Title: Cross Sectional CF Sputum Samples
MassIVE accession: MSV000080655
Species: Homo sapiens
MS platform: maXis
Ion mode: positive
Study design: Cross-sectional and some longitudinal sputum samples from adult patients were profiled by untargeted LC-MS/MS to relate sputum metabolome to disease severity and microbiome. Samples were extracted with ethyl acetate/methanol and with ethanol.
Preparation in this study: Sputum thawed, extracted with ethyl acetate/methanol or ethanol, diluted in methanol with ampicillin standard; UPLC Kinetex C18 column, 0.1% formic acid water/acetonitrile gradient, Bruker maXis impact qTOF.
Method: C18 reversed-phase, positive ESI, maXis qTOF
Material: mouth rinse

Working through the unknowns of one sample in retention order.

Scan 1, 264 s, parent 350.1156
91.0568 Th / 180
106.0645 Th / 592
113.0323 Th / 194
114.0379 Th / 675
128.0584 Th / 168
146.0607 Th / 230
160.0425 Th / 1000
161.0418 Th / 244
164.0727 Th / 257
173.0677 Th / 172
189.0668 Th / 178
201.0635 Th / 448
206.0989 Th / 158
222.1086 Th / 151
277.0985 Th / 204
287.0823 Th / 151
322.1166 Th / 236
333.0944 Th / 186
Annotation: Tentatively Ampicillin, CC1(C)SC2C(NC(=O)C(N)c3ccccc3)C(=O)N2C1C(=O)O or a related isomer (C16H19N3O4S, [M+H]+). Likely class: Lactams. (p = 0.62).
Possible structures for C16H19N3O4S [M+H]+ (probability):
  Ampicillin, CC1(C)SC2C(NC(=O)C(N)c3ccccc3)C(=O)N2C1C(=O)O, p=0.62
  CC1(C(=O)O)CSC2C(NC(=O)C(N)c3ccccc3)C(=O)N2C1, p=0.04
  something else, p=0.34

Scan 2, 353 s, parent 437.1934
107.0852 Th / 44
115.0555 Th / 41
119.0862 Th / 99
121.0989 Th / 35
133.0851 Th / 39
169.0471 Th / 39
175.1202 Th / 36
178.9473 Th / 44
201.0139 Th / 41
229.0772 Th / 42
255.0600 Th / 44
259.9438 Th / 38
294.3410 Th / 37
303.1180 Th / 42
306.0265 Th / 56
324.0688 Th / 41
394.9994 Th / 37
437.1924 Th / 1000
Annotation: Ion formula probably C24H30NaO6+.

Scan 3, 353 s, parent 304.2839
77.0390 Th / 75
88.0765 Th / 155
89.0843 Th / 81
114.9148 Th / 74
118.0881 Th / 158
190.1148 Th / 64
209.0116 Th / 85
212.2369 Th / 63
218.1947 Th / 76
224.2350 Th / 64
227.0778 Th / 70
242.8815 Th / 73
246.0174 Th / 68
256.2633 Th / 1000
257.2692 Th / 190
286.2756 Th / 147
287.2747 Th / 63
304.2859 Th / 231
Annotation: C17H38NO3+; most likely C17H37NO3 as [M+H]+. No structure assigned. (p = 0.72)

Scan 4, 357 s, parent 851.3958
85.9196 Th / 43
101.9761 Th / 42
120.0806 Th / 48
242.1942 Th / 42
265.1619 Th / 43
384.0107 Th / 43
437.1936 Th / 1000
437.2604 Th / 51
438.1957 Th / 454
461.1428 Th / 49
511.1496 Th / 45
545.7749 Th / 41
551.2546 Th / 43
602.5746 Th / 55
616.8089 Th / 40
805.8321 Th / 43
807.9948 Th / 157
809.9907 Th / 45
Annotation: Ion formula probably C48H60NaO12+. A better scan would help confirm this. (p = 0.77)

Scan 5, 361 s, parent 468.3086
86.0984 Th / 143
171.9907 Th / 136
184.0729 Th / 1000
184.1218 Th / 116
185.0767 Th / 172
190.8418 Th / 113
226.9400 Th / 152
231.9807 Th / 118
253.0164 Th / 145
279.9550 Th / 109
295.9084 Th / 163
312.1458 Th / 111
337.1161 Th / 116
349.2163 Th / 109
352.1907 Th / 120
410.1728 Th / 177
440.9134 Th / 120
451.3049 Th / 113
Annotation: Ion formula probably C22H47NO7P+.

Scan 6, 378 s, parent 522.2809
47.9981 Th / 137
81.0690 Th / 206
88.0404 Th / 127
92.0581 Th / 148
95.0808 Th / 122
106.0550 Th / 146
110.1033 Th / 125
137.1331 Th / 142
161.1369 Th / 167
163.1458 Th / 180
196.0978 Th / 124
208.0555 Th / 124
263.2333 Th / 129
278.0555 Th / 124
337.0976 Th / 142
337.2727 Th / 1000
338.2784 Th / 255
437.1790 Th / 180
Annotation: Ion formula probably C24H45NO9P+.

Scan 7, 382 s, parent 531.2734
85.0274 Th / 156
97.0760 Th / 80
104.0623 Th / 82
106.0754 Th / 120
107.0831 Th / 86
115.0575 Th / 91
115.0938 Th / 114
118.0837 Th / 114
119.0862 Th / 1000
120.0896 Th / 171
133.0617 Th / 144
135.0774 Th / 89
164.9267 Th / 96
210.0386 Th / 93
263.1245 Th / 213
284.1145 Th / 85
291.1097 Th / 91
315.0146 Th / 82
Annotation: Small ions: 119.0862 C9H11+, 97.0760 C5H9N2+.

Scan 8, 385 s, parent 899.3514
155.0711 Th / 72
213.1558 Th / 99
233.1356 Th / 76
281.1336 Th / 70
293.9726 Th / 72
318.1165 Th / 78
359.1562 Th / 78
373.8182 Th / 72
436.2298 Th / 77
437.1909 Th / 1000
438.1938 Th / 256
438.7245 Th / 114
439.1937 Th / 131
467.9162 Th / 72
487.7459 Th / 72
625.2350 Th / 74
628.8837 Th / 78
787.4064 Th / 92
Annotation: Small ions: 155.0711 C8H11O3+.

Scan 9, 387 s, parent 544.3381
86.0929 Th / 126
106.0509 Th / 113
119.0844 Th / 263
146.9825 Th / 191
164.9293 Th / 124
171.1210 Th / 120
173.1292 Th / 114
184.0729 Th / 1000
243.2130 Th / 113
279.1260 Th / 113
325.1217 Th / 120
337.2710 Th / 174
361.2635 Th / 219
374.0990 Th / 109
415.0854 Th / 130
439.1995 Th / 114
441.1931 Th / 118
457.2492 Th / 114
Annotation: Ion formula probably C28H51NO7P+. Much of the strong signal is not assigned to this ion.

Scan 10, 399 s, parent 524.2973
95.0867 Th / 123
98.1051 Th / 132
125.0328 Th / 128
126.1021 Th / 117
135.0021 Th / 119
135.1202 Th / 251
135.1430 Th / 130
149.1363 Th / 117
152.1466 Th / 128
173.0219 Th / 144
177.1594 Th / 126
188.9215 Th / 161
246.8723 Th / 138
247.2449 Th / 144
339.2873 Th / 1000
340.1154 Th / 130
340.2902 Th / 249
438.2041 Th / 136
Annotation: Tentatively the lipid LPS 18:1 (C24H46NO9P, [M+H]+).

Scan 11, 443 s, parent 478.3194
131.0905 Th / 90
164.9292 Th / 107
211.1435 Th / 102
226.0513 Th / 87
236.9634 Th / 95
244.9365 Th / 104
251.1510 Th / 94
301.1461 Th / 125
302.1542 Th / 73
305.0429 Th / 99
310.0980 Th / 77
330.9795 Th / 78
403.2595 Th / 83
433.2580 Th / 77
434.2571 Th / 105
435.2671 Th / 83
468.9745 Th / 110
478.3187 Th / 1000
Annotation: Ion formula probably C33H40N3+. A better scan would help confirm this.

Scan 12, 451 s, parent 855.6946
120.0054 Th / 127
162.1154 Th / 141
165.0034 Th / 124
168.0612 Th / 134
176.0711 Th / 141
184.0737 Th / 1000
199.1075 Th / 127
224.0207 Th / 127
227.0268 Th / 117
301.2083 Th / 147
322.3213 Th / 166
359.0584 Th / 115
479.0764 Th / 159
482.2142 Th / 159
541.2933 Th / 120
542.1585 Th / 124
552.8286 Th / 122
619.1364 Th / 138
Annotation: Ion formula probably C49H96N2O7P+.

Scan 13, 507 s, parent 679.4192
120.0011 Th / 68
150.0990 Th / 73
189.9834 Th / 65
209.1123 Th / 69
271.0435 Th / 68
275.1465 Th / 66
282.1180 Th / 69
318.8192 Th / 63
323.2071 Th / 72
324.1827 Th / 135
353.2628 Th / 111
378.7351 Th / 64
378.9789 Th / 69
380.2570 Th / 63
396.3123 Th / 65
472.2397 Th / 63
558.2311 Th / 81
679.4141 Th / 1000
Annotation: Ion formula probably C39H60NaO8+. This ion alone may not settle the call.

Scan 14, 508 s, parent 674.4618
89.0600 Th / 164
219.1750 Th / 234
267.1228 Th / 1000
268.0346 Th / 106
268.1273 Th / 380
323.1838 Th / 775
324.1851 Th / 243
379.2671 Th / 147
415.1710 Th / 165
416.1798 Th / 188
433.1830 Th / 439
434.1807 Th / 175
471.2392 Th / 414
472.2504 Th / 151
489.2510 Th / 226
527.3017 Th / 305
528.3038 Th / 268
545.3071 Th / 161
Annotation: Likely CC(C)(C)c1cc(CCC(=O)OCC(CO)(CO)COC(=O)CCc2cc(C(C)(C)C)c(O)c(C(C)(C)C)c2)cc(C(C)(C)C)c1O (C39H60O8, [M+NH4]+). (p = 0.73).
Possible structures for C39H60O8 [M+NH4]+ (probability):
  CC(C)(C)c1cc(CCC(=O)OCC(CO)(CO)COC(=O)CCc2cc(C(C)(C)C)c(O)c(C(C)(C)C)c2)cc(C(C)(C)C)c1O, p=0.73
  something else, p=0.27

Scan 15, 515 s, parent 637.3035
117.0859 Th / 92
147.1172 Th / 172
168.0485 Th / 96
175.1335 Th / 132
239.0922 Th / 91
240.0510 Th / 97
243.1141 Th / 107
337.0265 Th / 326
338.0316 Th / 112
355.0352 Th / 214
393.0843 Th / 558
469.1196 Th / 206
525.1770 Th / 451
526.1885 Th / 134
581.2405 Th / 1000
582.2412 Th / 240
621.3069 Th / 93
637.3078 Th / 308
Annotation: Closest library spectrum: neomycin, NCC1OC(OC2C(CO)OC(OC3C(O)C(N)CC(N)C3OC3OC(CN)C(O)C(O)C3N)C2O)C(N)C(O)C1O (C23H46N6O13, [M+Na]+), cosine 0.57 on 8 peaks; too weak to name it. Neutral losses: C4H8 to 581.2405. Small ions: 147.1172 C11H15+.

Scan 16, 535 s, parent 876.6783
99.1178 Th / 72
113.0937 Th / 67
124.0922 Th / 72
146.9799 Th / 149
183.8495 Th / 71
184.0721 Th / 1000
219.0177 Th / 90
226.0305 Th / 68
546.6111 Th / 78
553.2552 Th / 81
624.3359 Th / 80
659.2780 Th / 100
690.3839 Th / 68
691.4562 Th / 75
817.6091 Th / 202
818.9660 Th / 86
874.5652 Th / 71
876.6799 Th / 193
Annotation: Tentatively the lipid PC O-44:6 (C52H94NO7P, [M+H]+). A better scan would help confirm this. (p = 0.67)

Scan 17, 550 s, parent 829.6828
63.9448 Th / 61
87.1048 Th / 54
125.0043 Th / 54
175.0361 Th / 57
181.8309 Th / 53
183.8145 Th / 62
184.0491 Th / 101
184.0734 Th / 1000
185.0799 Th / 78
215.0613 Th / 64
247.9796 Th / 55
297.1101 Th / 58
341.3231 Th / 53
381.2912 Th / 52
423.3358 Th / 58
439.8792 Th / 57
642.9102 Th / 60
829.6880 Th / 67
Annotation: Tentatively the lipid PC O-40:2 (C48H94NO7P, [M+H]+). The selected precursor is its M+1 isotope peak. (p = 0.54)

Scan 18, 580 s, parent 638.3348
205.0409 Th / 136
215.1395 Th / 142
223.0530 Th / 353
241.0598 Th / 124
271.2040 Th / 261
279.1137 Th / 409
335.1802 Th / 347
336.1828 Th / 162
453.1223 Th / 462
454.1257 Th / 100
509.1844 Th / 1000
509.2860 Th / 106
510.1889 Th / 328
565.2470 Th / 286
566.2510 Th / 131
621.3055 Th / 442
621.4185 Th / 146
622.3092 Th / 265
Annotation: Ion formula probably C33H54NO7P2+. This ion alone may not settle the call. (p = 0.87)

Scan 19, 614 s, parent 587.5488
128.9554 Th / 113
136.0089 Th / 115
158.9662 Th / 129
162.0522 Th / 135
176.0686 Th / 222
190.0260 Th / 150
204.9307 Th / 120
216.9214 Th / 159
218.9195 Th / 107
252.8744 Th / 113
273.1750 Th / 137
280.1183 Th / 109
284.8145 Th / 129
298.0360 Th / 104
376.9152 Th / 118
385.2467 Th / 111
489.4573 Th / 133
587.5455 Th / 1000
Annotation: Ion formula probably C36H72N2NaO2+. This ion alone may not settle the call.

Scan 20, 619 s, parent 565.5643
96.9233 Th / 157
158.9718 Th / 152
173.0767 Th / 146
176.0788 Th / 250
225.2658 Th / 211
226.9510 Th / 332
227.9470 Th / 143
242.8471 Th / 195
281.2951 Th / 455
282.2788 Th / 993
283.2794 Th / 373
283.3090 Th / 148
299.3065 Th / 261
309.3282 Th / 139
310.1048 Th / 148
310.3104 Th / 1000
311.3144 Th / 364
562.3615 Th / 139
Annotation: Ion formula probably C36H73N2O2+. A better scan would help confirm this. Much of the strong signal is not assigned to this ion.

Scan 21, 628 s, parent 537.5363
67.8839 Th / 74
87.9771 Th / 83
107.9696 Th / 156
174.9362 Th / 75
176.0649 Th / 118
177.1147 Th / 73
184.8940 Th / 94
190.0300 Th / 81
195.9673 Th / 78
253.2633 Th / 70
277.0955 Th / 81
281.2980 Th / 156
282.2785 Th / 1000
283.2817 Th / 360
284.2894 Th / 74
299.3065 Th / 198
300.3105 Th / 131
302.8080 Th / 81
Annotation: Ion formula probably C34H69N2O2+. (p = 0.57).
Possible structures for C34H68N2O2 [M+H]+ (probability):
  N-[2-(hexadecanoylamino)ethyl]hexadecanamide, CCCCCCCCCCCCCCCC(=O)NCCNC(=O)CCCCCCCCCCCCCCC, p=0.29
  something else, p=0.71

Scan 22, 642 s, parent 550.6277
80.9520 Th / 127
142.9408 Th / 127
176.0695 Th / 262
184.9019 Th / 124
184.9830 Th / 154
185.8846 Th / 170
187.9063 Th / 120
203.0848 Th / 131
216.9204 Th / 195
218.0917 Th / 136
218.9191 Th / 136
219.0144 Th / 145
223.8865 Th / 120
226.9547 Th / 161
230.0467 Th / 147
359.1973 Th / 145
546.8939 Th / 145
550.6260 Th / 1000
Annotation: Ion formula probably C38H80N+. Much of the strong signal is not assigned to this ion.

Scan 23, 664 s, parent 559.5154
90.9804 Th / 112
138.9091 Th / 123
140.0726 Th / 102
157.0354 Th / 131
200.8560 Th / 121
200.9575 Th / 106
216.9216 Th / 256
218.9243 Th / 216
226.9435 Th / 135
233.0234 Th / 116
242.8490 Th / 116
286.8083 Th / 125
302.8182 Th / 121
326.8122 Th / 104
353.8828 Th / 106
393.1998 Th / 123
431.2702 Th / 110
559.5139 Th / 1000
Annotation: Ion formula probably C34H68N2NaO2+. This ion alone may not settle the call. Much of the strong signal is not assigned to this ion.

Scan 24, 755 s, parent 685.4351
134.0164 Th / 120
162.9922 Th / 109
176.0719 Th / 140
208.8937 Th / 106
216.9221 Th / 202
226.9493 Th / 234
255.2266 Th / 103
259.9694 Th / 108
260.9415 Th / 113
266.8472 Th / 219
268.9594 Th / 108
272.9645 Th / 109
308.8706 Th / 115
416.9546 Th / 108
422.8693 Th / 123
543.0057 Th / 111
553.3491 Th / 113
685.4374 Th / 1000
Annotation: Composition C42H63NaO4P+; not identified further. This ion alone may not settle the call. Much of the strong signal is not assigned to this ion.

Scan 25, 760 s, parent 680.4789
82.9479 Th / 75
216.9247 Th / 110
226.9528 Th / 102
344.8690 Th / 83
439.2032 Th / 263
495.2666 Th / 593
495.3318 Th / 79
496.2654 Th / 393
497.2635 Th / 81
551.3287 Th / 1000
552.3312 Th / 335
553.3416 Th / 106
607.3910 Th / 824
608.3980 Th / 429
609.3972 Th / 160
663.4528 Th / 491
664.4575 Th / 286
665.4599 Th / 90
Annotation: Likely Tris(2,4-di-tert-butylphenyl)phosphate, CC(C)(C)c1ccc(OP(=O)(Oc2ccc(C(C)(C)C)cc2C(C)(C)C)Oc2ccc(C(C)(C)C)cc2C(C)(C)C)c(C(C)(C)C)c1 (C42H63O4P, [M+NH4]+). (p = 0.80).
Possible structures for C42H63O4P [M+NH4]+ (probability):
  Tris(2,4-di-tert-butylphenyl)phosphate, CC(C)(C)c1ccc(OP(=O)(Oc2ccc(C(C)(C)C)cc2C(C)(C)C)Oc2ccc(C(C)(C)C)cc2C(C)(C)C)c(C(C)(C)C)c1, p=0.80
  something else, p=0.20
